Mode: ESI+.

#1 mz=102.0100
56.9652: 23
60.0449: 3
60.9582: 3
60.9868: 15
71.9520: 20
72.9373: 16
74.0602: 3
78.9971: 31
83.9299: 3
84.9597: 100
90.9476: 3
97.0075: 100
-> Reads as calcium adduct ion (CaCH6N2O+). RT 7.2 min.

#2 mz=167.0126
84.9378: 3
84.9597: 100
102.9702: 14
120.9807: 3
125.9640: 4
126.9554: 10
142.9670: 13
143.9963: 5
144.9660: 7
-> Likely inorganic or metal-containing ion. RT 9.5 min.

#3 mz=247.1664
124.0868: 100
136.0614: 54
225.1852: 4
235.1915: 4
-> Tentative composition C12H19N6+. Another ion of the same compound would help confirm this. RT 13.7 min.

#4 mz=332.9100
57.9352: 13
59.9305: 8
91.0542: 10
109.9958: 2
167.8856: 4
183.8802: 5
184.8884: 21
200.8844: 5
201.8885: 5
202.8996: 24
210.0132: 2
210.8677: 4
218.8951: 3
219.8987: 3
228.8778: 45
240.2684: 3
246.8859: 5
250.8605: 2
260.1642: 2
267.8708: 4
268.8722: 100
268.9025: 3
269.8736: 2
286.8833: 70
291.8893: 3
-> Likely inorganic or metal-containing ion. RT 14.0 min.

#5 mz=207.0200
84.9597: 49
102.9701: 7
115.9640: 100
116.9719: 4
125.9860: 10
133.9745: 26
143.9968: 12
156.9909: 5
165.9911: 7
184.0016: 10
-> Likely inorganic or metal-containing ion. RT 14.2 min.

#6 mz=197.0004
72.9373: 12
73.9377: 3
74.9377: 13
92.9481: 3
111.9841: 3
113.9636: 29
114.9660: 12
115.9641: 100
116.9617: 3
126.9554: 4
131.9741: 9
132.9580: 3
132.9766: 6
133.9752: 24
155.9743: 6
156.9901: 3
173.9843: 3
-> Likely inorganic or metal-containing ion. RT 6.5 min.

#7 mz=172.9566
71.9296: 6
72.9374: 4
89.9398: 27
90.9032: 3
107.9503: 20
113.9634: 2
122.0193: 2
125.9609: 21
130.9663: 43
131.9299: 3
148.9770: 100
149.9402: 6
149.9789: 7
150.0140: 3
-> Likely inorganic or metal-containing ion. RT 16.0 min.

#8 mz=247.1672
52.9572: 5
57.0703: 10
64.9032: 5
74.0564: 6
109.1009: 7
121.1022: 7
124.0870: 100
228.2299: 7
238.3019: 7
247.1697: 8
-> The ion at 124.0870 would be the monomer if this is a proton-bound dimer. RT 10.4 min.

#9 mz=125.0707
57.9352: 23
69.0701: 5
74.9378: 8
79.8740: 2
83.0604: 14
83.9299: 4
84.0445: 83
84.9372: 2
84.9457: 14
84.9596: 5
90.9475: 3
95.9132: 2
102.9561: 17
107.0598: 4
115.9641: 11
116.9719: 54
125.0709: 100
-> Neutral losses: C2H2O to 83.0604. Main product ions: 84.0445 C4H6NO+, 83.0604 C4H7N2+, 69.0701 C5H9+. Composition C6H9N2O+; not identified further. RT 10.6 min.

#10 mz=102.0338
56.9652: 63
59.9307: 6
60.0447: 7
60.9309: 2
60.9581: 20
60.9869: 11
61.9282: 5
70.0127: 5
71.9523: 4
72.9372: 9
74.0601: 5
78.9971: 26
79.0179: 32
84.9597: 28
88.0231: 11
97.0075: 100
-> Not annotated. RT 14.5 min.

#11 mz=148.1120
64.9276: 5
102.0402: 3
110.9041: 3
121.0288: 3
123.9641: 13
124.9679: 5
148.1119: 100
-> Likely inorganic or metal-containing ion. RT 10.9 min.

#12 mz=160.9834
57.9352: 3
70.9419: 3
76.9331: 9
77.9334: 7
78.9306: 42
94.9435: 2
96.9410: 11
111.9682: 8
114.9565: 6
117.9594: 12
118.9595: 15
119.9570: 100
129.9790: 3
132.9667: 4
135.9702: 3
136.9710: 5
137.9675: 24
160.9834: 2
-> Likely inorganic or metal-containing ion. RT 14.0 min.

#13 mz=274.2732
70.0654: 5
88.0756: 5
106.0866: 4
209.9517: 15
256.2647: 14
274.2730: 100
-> Fragments: 256.2647 C16H34NO+, 106.0866 C4H12NO2+, 88.0756 C4H10NO+, 70.0654 C4H8N+. Likely formula C16H35NO2 ([M+H]+, ion C16H36NO2+). RT 10.2 min.
Chance of each structure: Lauryldiethanolamine, CCCCCCCCCCCCN(CCO)CCO as [M+H]+, p=0.36; Palmitic acid, CCCCCCCCCCCCCCCC(=O)O as [M+NH4]+, p=0.12; other, p=0.52

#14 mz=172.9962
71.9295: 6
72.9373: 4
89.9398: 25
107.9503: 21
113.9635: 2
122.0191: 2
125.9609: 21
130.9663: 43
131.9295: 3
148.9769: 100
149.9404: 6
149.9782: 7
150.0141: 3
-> Likely inorganic or metal-containing ion. RT 8.5 min.

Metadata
Instrument: Q Exactive
Sample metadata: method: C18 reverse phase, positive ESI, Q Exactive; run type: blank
Dataset: ABX 3D Mouse Plates 17-21
Tags: Antibiotics, mouse models
Accession: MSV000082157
